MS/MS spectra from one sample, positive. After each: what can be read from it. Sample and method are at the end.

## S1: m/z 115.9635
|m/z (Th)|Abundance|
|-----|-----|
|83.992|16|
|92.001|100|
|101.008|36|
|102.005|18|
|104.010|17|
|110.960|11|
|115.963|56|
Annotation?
Likely inorganic or metal-containing ion. A better scan would help confirm this. RT = 639 s

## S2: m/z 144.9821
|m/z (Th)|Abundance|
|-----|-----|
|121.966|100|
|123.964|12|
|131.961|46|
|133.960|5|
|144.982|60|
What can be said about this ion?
Likely inorganic or metal-containing ion. RT = 641 s

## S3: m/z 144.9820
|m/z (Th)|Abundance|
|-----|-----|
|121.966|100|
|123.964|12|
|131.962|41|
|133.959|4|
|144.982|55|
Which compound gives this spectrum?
Likely inorganic or metal-containing ion. RT = 640 s

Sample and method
Sample origin: Citrus sinensis
Instrument: maXis 4G
Study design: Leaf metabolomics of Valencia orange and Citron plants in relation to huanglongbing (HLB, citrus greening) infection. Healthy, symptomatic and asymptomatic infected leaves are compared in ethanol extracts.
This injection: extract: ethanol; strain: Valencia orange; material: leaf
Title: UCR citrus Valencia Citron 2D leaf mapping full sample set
